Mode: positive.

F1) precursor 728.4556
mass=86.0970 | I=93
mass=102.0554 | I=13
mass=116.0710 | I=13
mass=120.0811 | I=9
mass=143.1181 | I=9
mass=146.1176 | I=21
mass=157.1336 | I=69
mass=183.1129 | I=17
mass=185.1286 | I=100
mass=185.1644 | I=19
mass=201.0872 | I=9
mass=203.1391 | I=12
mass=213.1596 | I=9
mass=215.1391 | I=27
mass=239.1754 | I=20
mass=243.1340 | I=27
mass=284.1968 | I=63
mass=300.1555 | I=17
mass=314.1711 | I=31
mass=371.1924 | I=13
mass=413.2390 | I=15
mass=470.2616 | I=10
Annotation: Low-mass fragments fit 157.1336 C8H17N2O+, 146.1176 C7H16NO2+, 143.1181 C7H15N2O+, 116.0710 C5H10NO2+, 102.0554 C4H8NO2+, 86.0970 C5H12N+. Possible markers: 86.0970 (leucine or isoleucine immonium). No formula scored well. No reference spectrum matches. Retention 6.7 min.

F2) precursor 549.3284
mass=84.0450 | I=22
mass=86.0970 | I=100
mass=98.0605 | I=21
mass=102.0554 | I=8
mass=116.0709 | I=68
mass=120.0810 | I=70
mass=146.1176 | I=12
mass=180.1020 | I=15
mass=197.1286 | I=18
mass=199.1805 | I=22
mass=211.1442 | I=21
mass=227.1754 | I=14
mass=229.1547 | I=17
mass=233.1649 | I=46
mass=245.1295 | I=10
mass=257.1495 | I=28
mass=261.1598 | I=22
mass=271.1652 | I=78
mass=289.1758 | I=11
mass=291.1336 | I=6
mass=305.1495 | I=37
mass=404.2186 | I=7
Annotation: Ion C28H45N4O7+, likely [M+H]+ of C28H44N4O7; structure open. Class: Polypeptides. Retention 6.7 min.
Fragment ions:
  404.2186 = C21H30N3O5+
  305.1495 = C16H21N2O4+
  291.1336 = C15H19N2O4+
  289.1758 = C13H25N2O5+
  271.1652 = C13H23N2O4+
  261.1598 = C15H21N2O2+
  257.1495 = C12H21N2O4+
  245.1295 = C14H17N2O2+
  233.1649 = C14H21N2O+
  229.1547 = C11H21N2O3+
  227.1754 = C12H23N2O2+
  211.1442 = C11H19N2O2+
  199.1805 = C11H23N2O+
  197.1286 = C10H17N2O2+
  180.1020 = C10H14NO2+
  146.1176 = C7H16NO2+
  116.0709 = C5H10NO2+
  102.0554 = C4H8NO2+
  98.0605 = C5H8NO+
  86.0970 = C5H12N+
  84.0450 = C4H6NO+

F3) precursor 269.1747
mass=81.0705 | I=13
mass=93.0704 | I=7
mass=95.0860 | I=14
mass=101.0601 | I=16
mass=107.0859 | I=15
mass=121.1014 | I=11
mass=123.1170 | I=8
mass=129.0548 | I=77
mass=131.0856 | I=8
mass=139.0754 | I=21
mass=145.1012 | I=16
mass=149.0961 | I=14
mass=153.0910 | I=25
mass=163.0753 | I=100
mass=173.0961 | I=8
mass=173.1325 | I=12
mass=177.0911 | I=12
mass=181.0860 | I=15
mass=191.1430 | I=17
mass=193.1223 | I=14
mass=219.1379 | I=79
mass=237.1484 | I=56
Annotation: Composition C15H25O4+; not identified further. Retention 6.9 min.
Fragment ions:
  237.1484 = C14H21O3+ (loss of CH4O)
  219.1379 = C14H19O2+ (loss of CH6O2)
  193.1223 = C12H17O2+ (loss of C3H8O2)
  191.1430 = C13H19O+ (loss of C2H6O3)
  181.0860 = C10H13O3+ (loss of C5H12O)
  173.1325 = C13H17+ (loss of C2H8O4)
  173.0961 = C12H13O+ (loss of C3H12O3)
  153.0910 = C9H13O2+
  149.0961 = C10H13O+
  145.1012 = C11H13+
  139.0754 = C8H11O2+
  131.0856 = C10H11+
  129.0548 = C6H9O3+
  123.1170 = C9H15+
  121.1014 = C9H13+
  107.0859 = C8H11+
  101.0601 = C5H9O2+
  95.0860 = C7H11+
  93.0704 = C7H9+
  81.0705 = C6H9+

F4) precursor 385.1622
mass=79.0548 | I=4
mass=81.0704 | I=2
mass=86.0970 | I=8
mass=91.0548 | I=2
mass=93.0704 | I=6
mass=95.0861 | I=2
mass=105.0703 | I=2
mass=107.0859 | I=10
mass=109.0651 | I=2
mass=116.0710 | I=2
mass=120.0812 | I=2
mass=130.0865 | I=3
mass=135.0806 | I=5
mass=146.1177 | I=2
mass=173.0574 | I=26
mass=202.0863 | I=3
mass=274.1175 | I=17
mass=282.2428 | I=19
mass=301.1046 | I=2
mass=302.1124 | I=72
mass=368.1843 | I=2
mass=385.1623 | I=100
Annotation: Low-mass fragments fit 135.0806 C9H11O+, 107.0859 C8H11+, 93.0704 C7H9+, 86.0970 C5H12N+, 79.0548 C6H7+. No formula scored well. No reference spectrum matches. Retention 6.9 min.

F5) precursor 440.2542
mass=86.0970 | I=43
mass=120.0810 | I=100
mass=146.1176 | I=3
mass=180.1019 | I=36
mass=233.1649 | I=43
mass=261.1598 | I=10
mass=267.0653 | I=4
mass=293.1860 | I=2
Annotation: [M+H]+ of C25H33N3O4; a weak lead is COC(=O)C(Cc1ccccc1)NC(=O)C(CC(C)C)NC(=O)C(N)Cc1ccccc1 or something close to it. Retention 6.8 min.
Ranked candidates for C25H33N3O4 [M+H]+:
  COC(=O)C(Cc1ccccc1)NC(=O)C(CC(C)C)NC(=O)C(N)Cc1ccccc1 (0.24)
  COC(=O)C(Cc1ccccc1)NC(=O)C(Cc1ccccc1)NC(=O)C(N)CC(C)C (in silico) (0.06)
  none of these (0.70)
Fragment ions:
  261.1598 = C15H21N2O2+
  233.1649 = C14H21N2O+
  180.1019 = C10H14NO2+
  86.0970 = C5H12N+

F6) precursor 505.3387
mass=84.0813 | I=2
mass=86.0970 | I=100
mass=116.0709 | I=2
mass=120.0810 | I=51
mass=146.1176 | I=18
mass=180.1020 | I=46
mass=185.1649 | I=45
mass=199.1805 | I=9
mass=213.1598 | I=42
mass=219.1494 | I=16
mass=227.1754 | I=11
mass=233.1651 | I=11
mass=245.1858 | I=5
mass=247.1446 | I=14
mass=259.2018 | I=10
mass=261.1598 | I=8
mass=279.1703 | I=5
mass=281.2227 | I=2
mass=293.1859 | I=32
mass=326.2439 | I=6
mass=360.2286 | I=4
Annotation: Ion C27H45N4O5+, likely [M+H]+ of C27H44N4O5; structure open. Class: Polypeptides. Retention 7.0 min.
Ranked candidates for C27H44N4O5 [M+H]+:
  COC(=O)C(Cc1ccccc1)NC(=O)C(CC(C)C)NC(=O)C(CC(C)C)NC(=O)C(N)C(C)C (in silico) (0.06)
  COC(=O)C(Cc1ccccc1)NC(=O)C(CC(C)C)NC(=O)C(NC(=O)C(N)CC(C)C)C(C)C (in silico) (0.04)
  none of these (0.90)
Fragment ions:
  326.2439 = C17H32N3O3+
  293.1859 = C16H25N2O3+
  279.1703 = C15H23N2O3+
  261.1598 = C15H21N2O2+
  259.2018 = C13H27N2O3+
  247.1446 = C14H19N2O2+
  245.1858 = C12H25N2O3+
  233.1651 = C14H21N2O+
  227.1754 = C12H23N2O2+
  219.1494 = C13H19N2O+
  213.1598 = C11H21N2O2+
  199.1805 = C11H23N2O+
  185.1649 = C10H21N2O+
  180.1020 = C10H14NO2+
  146.1176 = C7H16NO2+
  86.0970 = C5H12N+

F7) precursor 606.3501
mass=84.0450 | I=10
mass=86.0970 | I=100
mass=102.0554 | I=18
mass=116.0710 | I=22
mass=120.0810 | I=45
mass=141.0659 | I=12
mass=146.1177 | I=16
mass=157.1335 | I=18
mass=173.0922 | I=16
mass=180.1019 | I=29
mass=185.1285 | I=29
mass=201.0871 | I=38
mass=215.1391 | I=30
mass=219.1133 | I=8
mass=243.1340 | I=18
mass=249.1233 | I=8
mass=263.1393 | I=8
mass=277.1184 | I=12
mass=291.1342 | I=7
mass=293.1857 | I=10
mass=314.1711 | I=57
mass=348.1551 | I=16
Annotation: Ion C30H48N5O8+, likely [M+H]+ of C30H47N5O8; structure open. A better scan would help confirm this. Retention 6.7 min.
Fragment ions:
  348.1551 = C17H22N3O5+
  314.1711 = C14H24N3O5+
  293.1857 = C16H25N2O3+
  291.1342 = C15H19N2O4+
  277.1184 = C14H17N2O4+
  263.1393 = C14H19N2O3+
  249.1233 = C13H17N2O3+
  243.1340 = C11H19N2O4+
  219.1133 = C12H15N2O2+
  215.1391 = C10H19N2O3+
  201.0871 = C8H13N2O4+
  185.1285 = C9H17N2O2+
  180.1019 = C10H14NO2+
  173.0922 = C7H13N2O3+
  157.1335 = C8H17N2O+
  146.1177 = C7H16NO2+
  141.0659 = C6H9N2O2+
  116.0710 = C5H10NO2+
  102.0554 = C4H8NO2+
  86.0970 = C5H12N+
  84.0450 = C4H6NO+

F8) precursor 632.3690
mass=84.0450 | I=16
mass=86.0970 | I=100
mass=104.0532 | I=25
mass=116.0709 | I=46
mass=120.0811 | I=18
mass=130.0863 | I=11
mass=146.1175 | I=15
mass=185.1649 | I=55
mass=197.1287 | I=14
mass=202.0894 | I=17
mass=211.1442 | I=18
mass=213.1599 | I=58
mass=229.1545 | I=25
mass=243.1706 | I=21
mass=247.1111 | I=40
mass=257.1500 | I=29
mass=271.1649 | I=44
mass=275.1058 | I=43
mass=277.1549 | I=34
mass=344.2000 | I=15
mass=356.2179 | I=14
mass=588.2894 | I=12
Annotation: Ion C29H54N5O8S+, likely [M+H]+ of C29H53N5O8S; structure open. Retention 6.6 min.
Fragment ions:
  356.2179 = C17H30N3O5+
  277.1549 = C15H21N2O3+
  275.1058 = C11H19N2O4S+
  271.1649 = C13H23N2O4+
  257.1500 = C12H21N2O4+
  247.1111 = C10H19N2O3S+
  243.1706 = C12H23N2O3+
  229.1545 = C11H21N2O3+
  213.1599 = C11H21N2O2+
  211.1442 = C11H19N2O2+
  202.0894 = C9H16NO2S+
  197.1287 = C10H17N2O2+
  185.1649 = C10H21N2O+
  146.1175 = C7H16NO2+
  130.0863 = C6H12NO2+
  116.0709 = C5H10NO2+
  104.0532 = C4H10NS+
  86.0970 = C5H12N+
  84.0450 = C4H6NO+

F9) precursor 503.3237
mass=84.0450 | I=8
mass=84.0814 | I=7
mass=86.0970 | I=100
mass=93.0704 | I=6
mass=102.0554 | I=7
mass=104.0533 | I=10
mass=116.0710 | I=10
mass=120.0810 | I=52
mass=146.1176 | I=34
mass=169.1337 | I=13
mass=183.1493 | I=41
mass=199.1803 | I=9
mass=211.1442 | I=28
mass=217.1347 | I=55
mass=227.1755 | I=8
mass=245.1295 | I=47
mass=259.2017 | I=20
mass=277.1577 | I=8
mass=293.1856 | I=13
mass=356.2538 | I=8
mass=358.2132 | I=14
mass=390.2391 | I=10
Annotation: Low-mass fragments fit 169.1337 C9H17N2O+, 146.1176 C7H16NO2+, 116.0710 C5H10NO2+, 102.0554 C4H8NO2+, 93.0704 C7H9+, 86.0970 C5H12N+, 84.0814 C5H10N+, 84.0450 C4H6NO+. Possible markers: 86.0970 (leucine or isoleucine immonium). No formula scored well. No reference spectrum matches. Retention 6.9 min.

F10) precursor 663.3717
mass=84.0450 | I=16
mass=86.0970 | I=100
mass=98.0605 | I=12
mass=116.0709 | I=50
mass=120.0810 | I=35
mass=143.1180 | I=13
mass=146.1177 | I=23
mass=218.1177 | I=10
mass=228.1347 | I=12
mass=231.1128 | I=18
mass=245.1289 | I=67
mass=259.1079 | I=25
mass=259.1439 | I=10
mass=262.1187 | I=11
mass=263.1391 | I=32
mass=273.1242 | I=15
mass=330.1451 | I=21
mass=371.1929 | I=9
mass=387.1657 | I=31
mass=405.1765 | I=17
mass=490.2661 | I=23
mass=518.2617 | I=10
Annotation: Low-mass fragments fit 146.1177 C7H16NO2+, 143.1180 C7H15N2O+, 116.0709 C5H10NO2+, 98.0605 C5H8NO+, 86.0970 C5H12N+, 84.0450 C4H6NO+. Possible markers: 86.0970 (leucine or isoleucine immonium), 84.0450 (glutamate or glutamine fragment). No formula scored well. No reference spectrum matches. Retention 6.5 min.

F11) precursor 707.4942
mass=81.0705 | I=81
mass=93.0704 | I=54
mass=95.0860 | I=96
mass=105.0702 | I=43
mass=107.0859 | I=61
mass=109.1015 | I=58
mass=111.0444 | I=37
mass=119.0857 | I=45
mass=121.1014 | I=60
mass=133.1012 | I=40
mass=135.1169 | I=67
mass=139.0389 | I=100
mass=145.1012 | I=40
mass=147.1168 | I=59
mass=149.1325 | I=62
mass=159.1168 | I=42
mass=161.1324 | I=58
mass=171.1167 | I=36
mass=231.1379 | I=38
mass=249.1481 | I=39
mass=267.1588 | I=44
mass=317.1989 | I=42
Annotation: Low-mass fragments fit 171.1167 C13H15+, 161.1324 C12H17+, 159.1168 C12H15+, 149.1325 C11H17+, 147.1168 C11H15+, 145.1012 C11H13+, 139.0389 C7H7O3+, 135.1169 C10H15+, 133.1012 C10H13+, 121.1014 C9H13+, 119.0857 C9H11+, 111.0444 C6H7O2+, 109.1015 C8H13+, 107.0859 C8H11+, 105.0702 C8H9+, 95.0860 C7H11+, 93.0704 C7H9+, 81.0705 C6H9+. No formula scored well. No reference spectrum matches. Retention 7.1 min.

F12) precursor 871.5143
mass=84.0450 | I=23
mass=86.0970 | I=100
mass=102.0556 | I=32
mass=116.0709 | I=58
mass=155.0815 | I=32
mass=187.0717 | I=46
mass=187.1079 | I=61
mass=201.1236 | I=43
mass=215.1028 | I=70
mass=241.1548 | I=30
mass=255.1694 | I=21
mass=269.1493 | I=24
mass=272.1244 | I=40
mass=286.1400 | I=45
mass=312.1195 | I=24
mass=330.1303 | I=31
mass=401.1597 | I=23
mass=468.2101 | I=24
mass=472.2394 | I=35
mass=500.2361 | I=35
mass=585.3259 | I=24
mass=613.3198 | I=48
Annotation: Low-mass fragments fit 155.0815 C7H11N2O2+, 116.0709 C5H10NO2+, 102.0556 C4H8NO2+, 86.0970 C5H12N+, 84.0450 C4H6NO+. Possible markers: 86.0970 (leucine or isoleucine immonium), 84.0450 (glutamate or glutamine fragment). No formula scored well. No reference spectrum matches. Retention 7.1 min.

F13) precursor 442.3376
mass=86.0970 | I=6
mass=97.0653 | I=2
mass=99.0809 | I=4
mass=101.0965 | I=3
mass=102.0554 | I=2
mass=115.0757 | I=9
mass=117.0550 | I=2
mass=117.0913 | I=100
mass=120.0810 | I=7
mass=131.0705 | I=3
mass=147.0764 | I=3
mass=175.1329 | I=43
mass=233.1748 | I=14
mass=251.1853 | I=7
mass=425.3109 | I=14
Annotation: Likely PPG (7), CC(O)COC(C)COC(C)COC(C)COC(C)COC(C)COC(C)CO (C21H44O8, [M+NH4]+). Class: Organooxygen compounds. Retention 7.0 min.
Ranked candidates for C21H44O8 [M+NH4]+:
  PPG (7), CC(O)COC(C)COC(C)COC(C)COC(C)COC(C)COC(C)CO (0.75)
  CC(O)COCC(C)OCC(C)OCC(C)OCC(C)OCC(C)OCC(C)O (0.04)
  none of these (0.21)
Fragment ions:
  425.3109 = C21H45O8+ (loss of NH3)
  251.1853 = C12H27O5+
  233.1748 = C12H25O4+
  175.1329 = C9H19O3+
  117.0913 = C6H13O2+
  115.0757 = C6H11O2+

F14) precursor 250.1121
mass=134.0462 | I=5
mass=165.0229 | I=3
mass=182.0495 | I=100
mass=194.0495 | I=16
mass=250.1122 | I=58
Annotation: [M+H]+ of C11H15N5S; best candidate, uncertain: N-(3-methylbut-2-enyl)-2-methylsulfanyl-7H-purin-6-amine, CSc1nc(NCC=C(C)C)c2[nH]cnc2n1. Retention 7.1 min.
Ranked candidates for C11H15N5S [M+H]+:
  N-(3-methylbut-2-enyl)-2-methylsulfanyl-7H-purin-6-amine, CSc1nc(NCC=C(C)C)c2[nH]cnc2n1 (0.61)
  none of these (0.39)
Fragment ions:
  250.1122 = precursor
  194.0495 = C7H8N5S+ (loss of C4H8)
  182.0495 = C6H8N5S+ (loss of C5H8)
  134.0462 = C5H4N5+

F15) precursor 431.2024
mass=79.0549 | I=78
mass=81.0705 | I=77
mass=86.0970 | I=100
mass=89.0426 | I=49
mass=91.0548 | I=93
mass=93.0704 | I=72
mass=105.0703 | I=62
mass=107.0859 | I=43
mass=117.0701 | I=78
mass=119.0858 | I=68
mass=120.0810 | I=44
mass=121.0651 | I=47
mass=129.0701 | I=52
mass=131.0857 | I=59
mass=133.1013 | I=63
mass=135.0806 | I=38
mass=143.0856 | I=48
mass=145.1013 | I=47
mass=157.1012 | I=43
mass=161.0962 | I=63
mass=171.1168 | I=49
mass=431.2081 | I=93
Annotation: Low-mass fragments fit 171.1168 C13H15+, 157.1012 C12H13+, 145.1013 C11H13+, 143.0856 C11H11+, 135.0806 C9H11O+, 133.1013 C10H13+, 131.0857 C10H11+, 129.0701 C10H9+, 121.0651 C8H9O+, 119.0858 C9H11+, 117.0701 C9H9+, 107.0859 C8H11+, 105.0703 C8H9+, 93.0704 C7H9+, 91.0548 C7H7+, 86.0970 C5H12N+. Possible markers: 91.0548 (benzyl or tropylium), 86.0970 (leucine or isoleucine immonium). No formula scored well. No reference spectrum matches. Retention 6.6 min.

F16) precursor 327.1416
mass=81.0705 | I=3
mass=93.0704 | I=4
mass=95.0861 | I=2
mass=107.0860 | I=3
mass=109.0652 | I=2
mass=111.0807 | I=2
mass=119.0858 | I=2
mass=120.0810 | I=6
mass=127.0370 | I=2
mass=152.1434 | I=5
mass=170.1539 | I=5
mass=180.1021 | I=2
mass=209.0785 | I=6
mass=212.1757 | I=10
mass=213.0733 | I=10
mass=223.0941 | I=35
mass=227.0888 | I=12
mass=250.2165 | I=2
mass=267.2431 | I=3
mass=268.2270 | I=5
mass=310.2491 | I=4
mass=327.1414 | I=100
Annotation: Low-mass fragments fit 152.1434 C10H18N+, 119.0858 C9H11+, 111.0807 C7H11O+, 109.0652 C7H9O+, 107.0860 C8H11+, 95.0861 C7H11+, 93.0704 C7H9+, 81.0705 C6H9+. Tentative formulas, best first: C14H24NaO7+, score 0.13. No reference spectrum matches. Retention 7.0 min.

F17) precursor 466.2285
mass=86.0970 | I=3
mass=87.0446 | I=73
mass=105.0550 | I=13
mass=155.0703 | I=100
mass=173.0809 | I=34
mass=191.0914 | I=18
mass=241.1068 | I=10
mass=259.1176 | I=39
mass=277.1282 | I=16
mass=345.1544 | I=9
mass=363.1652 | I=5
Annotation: Likely CC(O)CC(=O)OC(C)CC(=O)OC(C)CC(=O)OC(C)CC(=O)OC(C)CC(=O)O (C20H32O11, [M+NH4]+). Class: Carboxylic acids and derivatives. Retention 7.1 min.
Ranked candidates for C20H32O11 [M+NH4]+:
  CC(O)CC(=O)OC(C)CC(=O)OC(C)CC(=O)OC(C)CC(=O)OC(C)CC(=O)O (0.74)
  none of these (0.26)
Fragment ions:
  363.1652 = C16H27O9+
  345.1544 = C16H25O8+
  277.1282 = C12H21O7+
  259.1176 = C12H19O6+
  241.1068 = C12H17O5+
  191.0914 = C8H15O5+
  173.0809 = C8H13O4+
  155.0703 = C8H11O3+
  105.0550 = C4H9O3+
  87.0446 = C4H7O2+

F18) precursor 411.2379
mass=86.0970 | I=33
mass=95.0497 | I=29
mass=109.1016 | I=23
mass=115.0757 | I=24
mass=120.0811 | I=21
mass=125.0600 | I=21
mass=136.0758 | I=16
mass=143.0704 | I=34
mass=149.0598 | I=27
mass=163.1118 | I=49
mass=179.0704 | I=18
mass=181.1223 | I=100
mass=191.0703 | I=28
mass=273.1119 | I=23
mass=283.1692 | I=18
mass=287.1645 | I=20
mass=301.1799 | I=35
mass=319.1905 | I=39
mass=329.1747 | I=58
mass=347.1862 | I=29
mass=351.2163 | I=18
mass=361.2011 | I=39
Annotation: Mass differences fit C2H4O2 to 351.2163. Low-mass fragments fit 163.1118 C11H15O+, 143.0704 C7H11O3+, 136.0758 C8H10NO+, 125.0600 C7H9O2+, 115.0757 C6H11O2+, 109.1016 C8H13+, 95.0497 C6H7O+, 86.0970 C5H12N+. Possible markers: 136.0758 (tyrosine immonium), 86.0970 (leucine or isoleucine immonium). No formula scored well. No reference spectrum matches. Retention 6.8 min.

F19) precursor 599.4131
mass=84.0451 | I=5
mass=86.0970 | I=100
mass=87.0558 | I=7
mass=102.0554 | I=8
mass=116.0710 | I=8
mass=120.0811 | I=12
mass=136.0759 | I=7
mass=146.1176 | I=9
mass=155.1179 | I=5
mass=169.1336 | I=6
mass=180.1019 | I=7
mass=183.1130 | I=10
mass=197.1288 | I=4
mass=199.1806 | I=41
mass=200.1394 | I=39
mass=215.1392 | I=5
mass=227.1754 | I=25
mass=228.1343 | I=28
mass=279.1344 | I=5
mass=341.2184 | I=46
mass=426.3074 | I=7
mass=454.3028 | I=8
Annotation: Low-mass fragments fit 169.1336 C9H17N2O+, 155.1179 C8H15N2O+, 146.1176 C7H16NO2+, 136.0759 C8H10NO+, 116.0710 C5H10NO2+, 102.0554 C4H8NO2+, 87.0558 C3H7N2O+, 86.0970 C5H12N+. Possible markers: 86.0970 (leucine or isoleucine immonium). Tentative formulas, best first: C29H55N6O7+, score 0.22. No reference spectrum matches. Retention 6.5 min.

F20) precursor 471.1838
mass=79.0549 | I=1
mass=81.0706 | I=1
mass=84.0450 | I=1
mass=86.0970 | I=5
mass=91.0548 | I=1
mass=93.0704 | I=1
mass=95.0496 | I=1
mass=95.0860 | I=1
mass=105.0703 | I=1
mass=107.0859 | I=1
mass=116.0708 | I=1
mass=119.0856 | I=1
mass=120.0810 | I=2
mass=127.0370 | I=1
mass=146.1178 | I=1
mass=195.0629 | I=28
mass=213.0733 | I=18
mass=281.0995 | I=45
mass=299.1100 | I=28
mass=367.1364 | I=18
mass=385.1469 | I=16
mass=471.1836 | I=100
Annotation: Likely CC(O)CC(=O)OC(C)CC(=O)OC(C)CC(=O)OC(C)CC(=O)OC(C)CC(=O)O (C20H32O11, [M+Na]+). Class: Carboxylic acids and derivatives. Retention 7.1 min.
Ranked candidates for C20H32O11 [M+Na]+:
  CC(O)CC(=O)OC(C)CC(=O)OC(C)CC(=O)OC(C)CC(=O)OC(C)CC(=O)O (0.77)
  none of these (0.23)
Fragment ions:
  471.1836 = precursor
  385.1469 = C16H26NaO9+ (loss of C4H6O2)
  367.1364 = C16H24NaO8+
  299.1100 = C12H20NaO7+
  281.0995 = C12H18NaO6+
  213.0733 = C8H14NaO5+
  195.0629 = C8H12NaO4+

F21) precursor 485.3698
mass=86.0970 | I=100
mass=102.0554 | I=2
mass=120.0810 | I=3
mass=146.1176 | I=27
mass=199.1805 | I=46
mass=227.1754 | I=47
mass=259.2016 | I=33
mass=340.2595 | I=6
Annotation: [M+H]+ of C25H48N4O5; a weak lead is COC(=O)C(CC(C)C)NC(=O)C(CC(C)C)NC(=O)C(CC(C)C)NC(=O)C(N)CC(C)C or something close to it. Class: Polypeptides. Retention 7.2 min.
Ranked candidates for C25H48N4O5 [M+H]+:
  COC(=O)C(CC(C)C)NC(=O)C(CC(C)C)NC(=O)C(CC(C)C)NC(=O)C(N)CC(C)C (0.34)
  none of these (0.66)
Fragment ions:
  340.2595 = C18H34N3O3+
  259.2016 = C13H27N2O3+
  227.1754 = C12H23N2O2+
  199.1805 = C11H23N2O+
  146.1176 = C7H16NO2+
  86.0970 = C5H12N+

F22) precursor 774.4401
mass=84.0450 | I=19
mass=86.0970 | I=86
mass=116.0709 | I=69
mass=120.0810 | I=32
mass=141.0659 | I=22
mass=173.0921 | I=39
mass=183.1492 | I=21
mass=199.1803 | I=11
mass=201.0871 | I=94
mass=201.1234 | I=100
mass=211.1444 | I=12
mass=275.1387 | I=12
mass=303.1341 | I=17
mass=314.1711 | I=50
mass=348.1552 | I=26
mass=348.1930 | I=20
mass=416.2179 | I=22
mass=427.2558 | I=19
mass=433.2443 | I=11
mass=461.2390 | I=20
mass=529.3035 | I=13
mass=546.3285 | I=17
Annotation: Ion formula probably C38H60N7O10+. Retention 6.6 min.
Fragment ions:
  529.3035 = C28H41N4O6+
  427.2558 = C20H35N4O6+
  416.2179 = C22H30N3O5+
  348.1552 = C17H22N3O5+
  314.1711 = C14H24N3O5+
  303.1341 = C16H19N2O4+
  275.1387 = C15H19N2O3+
  211.1444 = C11H19N2O2+
  201.1234 = C9H17N2O3+
  201.0871 = C8H13N2O4+
  199.1803 = C11H23N2O+
  183.1492 = C10H19N2O+
  173.0921 = C7H13N2O3+
  141.0659 = C6H9N2O2+
  116.0709 = C5H10NO2+
  86.0970 = C5H12N+
  84.0450 = C4H6NO+

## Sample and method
Species named by the depositors: Lingulodinium
Instrument: Q Exactive
Method: positive mode
Material: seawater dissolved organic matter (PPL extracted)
Setting: coastal pier, red tide bloom
Data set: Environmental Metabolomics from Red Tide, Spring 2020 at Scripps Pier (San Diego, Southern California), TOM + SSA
